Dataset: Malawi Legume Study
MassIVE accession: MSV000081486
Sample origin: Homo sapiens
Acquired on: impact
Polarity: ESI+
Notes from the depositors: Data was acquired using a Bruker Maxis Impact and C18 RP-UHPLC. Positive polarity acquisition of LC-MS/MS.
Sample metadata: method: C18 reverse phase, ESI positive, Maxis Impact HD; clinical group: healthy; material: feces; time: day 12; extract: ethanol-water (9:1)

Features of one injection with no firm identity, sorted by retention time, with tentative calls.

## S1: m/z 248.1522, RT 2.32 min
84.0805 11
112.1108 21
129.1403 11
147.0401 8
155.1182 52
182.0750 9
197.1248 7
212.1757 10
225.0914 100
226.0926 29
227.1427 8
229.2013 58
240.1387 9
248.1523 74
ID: Low-mass fragments fit 155.1182 C8H15N2O+, 84.0805 C5H10N+. No formula scored well. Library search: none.

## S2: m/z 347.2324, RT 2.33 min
138.0624 15
167.0151 9
206.1181 100 <C12H16NO2+>
207.1212 31
215.0988 9
217.0329 10
217.0826 11
230.9339 11
251.1256 10
267.0330 10
275.1741 79 <C16H23N2O2+>
276.1768 19
301.0888 9
347.2333 76 <precursor>
ID: Ion formula probably C20H31N2O3+.

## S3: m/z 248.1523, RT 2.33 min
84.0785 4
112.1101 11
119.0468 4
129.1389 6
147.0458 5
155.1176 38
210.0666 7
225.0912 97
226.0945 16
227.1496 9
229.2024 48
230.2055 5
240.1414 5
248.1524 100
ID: Low-mass fragments fit 155.1176 C8H15N2O+, 129.1389 C7H17N2+. No formula scored well. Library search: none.
